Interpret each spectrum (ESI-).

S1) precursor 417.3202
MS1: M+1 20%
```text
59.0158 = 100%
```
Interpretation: The ion is C23H45O6-. A better scan would help confirm this. Some main peaks are unassigned, so the spectrum may be mixed. tR 0.5 min.

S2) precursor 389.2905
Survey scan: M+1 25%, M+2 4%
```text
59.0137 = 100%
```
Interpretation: Best ion formula, uncertain: C21H41O6-. tR 0.5 min.
Fragment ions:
- m/z 59.0137 C2H3O2-

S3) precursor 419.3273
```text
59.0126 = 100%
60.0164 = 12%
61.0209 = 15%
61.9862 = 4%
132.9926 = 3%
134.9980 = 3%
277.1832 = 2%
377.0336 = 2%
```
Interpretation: Best ion formula, uncertain: C23H45O6-. The selected precursor is its M+2 isotope peak. tR 0.5 min.

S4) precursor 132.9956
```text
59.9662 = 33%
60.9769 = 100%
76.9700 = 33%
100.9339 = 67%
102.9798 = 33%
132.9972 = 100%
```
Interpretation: Reads as inorganic or metal-containing ion. tR 0.5 min.

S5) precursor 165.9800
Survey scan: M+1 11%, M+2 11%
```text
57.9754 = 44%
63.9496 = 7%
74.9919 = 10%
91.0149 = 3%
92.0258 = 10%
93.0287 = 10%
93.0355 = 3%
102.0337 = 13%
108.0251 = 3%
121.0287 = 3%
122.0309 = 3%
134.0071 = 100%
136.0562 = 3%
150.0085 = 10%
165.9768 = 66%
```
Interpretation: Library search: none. Candidate ion formulas, none certain: C7H4NS2- 0.65. Top candidate: [M-H]- of C7H5NS2. Assuming C7H4NS2-: peaks explained: 134.0071 C7H4NS-, 102.0337 C7H4N-, 57.9754 CNS-. tR 0.5 min.

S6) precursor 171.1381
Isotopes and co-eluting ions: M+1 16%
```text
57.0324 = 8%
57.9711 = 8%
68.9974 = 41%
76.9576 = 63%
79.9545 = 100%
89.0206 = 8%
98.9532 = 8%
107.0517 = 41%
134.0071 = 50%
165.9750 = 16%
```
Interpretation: Best ion formula, uncertain: C10H19O2-. May be an in-source fragment. Some main peaks are unassigned, so the spectrum may be mixed. tR 0.5 min.

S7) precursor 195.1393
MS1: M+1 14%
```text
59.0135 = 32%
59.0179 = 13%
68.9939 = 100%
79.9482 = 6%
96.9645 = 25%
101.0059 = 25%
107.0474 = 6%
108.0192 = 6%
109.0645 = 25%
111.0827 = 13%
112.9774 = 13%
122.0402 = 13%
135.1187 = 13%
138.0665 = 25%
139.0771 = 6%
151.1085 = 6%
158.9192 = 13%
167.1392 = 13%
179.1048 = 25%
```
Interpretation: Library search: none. Formula: undetermined. Mass differences fit C2H4O2 to 135.1187. Small ions: 139.0771 C8H11O2-, 135.1187 C10H15-, 59.0135 C2H3O2-. tR 0.5 min.

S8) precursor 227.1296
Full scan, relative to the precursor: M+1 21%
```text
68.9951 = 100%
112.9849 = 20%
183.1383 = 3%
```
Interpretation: Best ion formula, uncertain: C12H19O4-. Some main peaks are unassigned, so the spectrum may be mixed. tR 0.5 min.

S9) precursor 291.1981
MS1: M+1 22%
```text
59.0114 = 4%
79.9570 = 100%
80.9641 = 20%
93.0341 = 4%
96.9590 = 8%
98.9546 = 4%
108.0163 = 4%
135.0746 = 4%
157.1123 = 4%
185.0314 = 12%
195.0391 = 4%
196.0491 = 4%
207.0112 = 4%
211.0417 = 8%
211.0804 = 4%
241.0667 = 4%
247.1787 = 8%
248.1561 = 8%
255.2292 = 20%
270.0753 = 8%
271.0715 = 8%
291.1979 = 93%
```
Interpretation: Ion C15H31O3S-, likely [M-H]- of C15H32O3S; structure open. Class: Organic sulfonic acids and derivatives. A better scan would help confirm this. tR 0.5 min.
Fragment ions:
- m/z 291.1979 precursor
- m/z 93.0341 C6H5O-
- m/z 80.9641 HO3S-
Ranked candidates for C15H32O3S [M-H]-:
- pentadecane-1-sulfonic acid, CCCCCCCCCCCCCCCS(=O)(=O)O 0.23
- not listed 0.77

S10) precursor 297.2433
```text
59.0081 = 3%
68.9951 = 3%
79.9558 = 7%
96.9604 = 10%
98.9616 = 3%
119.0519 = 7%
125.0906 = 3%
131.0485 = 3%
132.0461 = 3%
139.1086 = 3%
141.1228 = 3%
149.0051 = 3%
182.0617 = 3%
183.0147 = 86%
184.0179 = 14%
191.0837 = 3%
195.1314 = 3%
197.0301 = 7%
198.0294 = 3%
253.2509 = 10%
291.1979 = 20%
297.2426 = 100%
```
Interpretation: Best ion formula, uncertain: C18H33O3-. tR 0.5 min.

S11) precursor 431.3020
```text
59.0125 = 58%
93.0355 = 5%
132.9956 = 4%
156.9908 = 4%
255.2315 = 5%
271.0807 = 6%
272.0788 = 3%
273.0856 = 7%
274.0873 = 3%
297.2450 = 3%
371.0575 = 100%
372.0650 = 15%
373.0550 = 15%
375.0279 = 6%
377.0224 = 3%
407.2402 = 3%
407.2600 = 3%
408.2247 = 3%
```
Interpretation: Best ion formula, uncertain: C23H43O7-. Some main peaks are unassigned, so the spectrum may be mixed. The spectrum may be mixed. tR 0.5 min.

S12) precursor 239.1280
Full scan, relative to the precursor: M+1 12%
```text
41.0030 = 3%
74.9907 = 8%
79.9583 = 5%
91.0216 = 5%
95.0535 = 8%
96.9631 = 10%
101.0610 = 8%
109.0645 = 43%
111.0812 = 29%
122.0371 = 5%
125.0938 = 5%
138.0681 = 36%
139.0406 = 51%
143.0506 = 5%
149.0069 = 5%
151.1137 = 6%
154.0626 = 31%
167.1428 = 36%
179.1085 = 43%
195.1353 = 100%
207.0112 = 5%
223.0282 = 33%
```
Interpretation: The ion is C13H19O4-. tR 0.5 min.
Fragment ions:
- m/z 179.1085 C11H15O2- (C2H4O2 lost)
- m/z 167.1428 C11H19O- (C2O3 lost)
- m/z 154.0626 C8H10O3-•
- m/z 143.0506 C10H7O- (C3H12O3 lost)
- m/z 139.0406 C7H7O3-
- m/z 138.0681 C8H10O2-•
- m/z 111.0812 C7H11O-
- m/z 101.0610 C5H9O2-

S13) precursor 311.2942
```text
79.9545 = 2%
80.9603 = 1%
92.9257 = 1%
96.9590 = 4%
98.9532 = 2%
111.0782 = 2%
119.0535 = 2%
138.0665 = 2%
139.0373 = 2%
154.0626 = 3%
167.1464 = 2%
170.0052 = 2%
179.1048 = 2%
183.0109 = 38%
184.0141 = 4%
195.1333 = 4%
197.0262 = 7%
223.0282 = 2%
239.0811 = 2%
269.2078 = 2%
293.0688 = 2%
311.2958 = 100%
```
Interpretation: Best ion formula, uncertain: C20H39O2-. A better scan would help confirm this. The spectrum may be mixed. tR 0.5 min.

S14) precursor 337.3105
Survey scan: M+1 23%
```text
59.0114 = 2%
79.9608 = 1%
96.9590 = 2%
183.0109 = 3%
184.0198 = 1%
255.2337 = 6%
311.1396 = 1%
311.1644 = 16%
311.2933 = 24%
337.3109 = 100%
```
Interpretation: Best ion formula, uncertain: C22H41O2-. A better scan would help confirm this. tR 0.5 min.
Fragment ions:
- m/z 337.3109 precursor
- m/z 311.2933 C20H39O2- (C2H2 lost)
- m/z 255.2337 C16H31O2- (C6H10 lost)

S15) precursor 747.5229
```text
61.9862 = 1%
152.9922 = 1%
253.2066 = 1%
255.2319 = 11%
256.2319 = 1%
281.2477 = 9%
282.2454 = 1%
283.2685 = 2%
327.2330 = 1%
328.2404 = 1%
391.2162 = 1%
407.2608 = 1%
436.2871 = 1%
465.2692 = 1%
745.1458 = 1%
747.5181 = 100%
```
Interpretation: Best ion formula, uncertain: C40H76O10P-. tR 0.6 min.
Fragment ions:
- m/z 747.5181 precursor
- m/z 407.2608 C27H35O3-
- m/z 327.2330 C22H31O2-
- m/z 281.2477 C18H33O2-
- m/z 255.2319 C16H31O2-

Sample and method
Source: Homo sapiens
Instrument: ABI Sciex 6600 TripleTOF
Preparation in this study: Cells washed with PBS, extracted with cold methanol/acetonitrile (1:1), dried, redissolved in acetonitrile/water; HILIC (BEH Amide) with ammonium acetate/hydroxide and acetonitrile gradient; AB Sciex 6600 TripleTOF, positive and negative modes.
Genotype: circLARP2 knockout
Strain: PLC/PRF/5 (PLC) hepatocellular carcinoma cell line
Material: Cultured cells
Run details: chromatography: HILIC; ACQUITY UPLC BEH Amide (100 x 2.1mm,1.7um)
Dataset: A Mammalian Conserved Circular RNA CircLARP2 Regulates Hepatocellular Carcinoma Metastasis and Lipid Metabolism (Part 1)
